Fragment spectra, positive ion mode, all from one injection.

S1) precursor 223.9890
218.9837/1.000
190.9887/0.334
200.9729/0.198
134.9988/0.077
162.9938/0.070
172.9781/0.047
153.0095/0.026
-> Likely metal adduct ion. (p = 0.58). Elutes at 33 s.

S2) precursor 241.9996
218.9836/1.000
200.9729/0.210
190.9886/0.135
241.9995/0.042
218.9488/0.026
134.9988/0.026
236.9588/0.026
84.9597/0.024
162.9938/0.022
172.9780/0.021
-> Likely inorganic or metal-containing ion. (p = 0.80). Elutes at 34 s.

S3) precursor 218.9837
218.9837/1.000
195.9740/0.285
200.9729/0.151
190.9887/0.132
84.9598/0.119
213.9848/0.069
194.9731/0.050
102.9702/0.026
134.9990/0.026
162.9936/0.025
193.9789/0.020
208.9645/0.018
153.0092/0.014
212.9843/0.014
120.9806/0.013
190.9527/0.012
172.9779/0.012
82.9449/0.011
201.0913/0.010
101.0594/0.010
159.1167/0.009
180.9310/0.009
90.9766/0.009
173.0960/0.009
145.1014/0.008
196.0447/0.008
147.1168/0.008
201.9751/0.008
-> Likely inorganic or metal-containing ion. A better scan would help confirm this. (p = 0.78). Elutes at 34 s.

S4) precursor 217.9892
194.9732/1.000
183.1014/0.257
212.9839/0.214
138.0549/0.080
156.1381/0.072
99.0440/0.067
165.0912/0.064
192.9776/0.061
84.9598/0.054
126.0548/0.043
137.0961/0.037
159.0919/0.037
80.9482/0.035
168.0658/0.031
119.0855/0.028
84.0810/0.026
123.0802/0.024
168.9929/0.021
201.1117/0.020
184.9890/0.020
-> Likely inorganic or metal-containing ion. A better scan would help confirm this. (p = 0.78). Elutes at 35 s.

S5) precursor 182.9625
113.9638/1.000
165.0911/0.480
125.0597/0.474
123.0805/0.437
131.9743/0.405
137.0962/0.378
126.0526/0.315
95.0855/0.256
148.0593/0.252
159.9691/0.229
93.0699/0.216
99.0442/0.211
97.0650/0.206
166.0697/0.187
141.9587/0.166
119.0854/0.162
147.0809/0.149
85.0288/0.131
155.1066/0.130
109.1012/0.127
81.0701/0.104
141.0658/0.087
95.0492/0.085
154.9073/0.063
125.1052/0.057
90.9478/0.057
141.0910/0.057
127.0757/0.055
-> Likely inorganic or metal-containing ion. A better scan would help confirm this. (p = 0.78). Elutes at 35 s.

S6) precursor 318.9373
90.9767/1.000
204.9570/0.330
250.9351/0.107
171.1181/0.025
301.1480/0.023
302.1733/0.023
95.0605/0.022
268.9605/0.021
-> Likely inorganic or metal-containing ion. (p = 0.80). Elutes at 36 s.

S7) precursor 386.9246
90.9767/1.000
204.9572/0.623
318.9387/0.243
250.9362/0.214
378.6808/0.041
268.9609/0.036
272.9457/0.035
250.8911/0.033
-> Likely inorganic or metal-containing ion. (p = 0.80). Elutes at 36 s.

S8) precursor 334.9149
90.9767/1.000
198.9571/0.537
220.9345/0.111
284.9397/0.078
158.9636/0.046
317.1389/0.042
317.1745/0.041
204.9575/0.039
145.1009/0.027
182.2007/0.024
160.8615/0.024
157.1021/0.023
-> Likely inorganic or metal-containing ion. (p = 0.80). Elutes at 36 s.

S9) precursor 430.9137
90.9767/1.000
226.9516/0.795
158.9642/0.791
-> Reads as salt cluster ion (C6H6O12Na7+). (p = 0.84). Elutes at 37 s.

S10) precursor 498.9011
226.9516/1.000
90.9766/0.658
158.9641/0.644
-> Reads as salt cluster ion (C7H3O10F6Na6+). (p = 0.96). Elutes at 37 s.

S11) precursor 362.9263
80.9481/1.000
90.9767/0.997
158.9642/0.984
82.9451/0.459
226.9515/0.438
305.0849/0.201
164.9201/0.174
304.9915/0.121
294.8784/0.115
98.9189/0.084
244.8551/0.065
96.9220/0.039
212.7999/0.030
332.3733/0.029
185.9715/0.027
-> Likely inorganic or metal-containing ion. (p = 0.80). Elutes at 37 s.

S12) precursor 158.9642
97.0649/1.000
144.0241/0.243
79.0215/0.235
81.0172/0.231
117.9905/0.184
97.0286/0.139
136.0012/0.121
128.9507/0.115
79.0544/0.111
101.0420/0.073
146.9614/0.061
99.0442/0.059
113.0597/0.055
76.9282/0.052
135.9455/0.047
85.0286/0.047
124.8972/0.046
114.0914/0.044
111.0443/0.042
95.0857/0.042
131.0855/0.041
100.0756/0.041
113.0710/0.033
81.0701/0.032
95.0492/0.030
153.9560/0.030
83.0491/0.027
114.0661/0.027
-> Likely inorganic or metal-containing ion. A better scan would help confirm this. (p = 0.78). Elutes at 38 s.

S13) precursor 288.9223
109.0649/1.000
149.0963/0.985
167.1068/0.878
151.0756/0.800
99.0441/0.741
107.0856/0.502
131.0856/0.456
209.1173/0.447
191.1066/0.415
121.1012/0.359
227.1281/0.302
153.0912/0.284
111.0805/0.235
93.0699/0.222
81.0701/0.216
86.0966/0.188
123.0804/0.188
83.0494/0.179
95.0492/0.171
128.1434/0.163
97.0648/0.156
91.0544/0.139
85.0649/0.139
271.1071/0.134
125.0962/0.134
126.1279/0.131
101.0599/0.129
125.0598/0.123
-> Likely inorganic or metal-containing ion. A better scan would help confirm this. (p = 0.78). Elutes at 38 s.

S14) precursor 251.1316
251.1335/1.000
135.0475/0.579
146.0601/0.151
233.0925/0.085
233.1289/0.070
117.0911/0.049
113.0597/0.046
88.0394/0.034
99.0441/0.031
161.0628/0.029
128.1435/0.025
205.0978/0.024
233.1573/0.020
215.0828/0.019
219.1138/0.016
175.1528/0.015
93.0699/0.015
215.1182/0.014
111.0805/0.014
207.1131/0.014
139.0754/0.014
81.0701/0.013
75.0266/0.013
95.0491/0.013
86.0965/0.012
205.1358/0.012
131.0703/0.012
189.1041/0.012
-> Small ions: 117.0911 C6H13O2+. No formula scored well. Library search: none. Elutes at 40 s.

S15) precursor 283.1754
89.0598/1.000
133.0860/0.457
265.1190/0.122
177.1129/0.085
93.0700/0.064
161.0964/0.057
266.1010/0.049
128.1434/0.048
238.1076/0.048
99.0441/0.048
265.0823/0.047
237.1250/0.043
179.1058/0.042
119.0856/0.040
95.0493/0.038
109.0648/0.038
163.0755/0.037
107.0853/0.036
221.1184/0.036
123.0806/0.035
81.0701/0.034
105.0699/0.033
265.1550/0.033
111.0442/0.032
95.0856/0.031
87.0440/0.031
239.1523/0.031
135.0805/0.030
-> Small ions: 89.0598 C4H9O2+. Often a marker: 89.0598 (polyethylene glycol unit); isomers are possible. Tentative formulas, best first: C12H27O7+ (score 0.44, explains 55%). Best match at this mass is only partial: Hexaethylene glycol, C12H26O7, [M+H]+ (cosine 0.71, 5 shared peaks). Elutes at 43 s.

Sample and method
Source given for the study: environmental samples
Instrument: Q Exactive
Study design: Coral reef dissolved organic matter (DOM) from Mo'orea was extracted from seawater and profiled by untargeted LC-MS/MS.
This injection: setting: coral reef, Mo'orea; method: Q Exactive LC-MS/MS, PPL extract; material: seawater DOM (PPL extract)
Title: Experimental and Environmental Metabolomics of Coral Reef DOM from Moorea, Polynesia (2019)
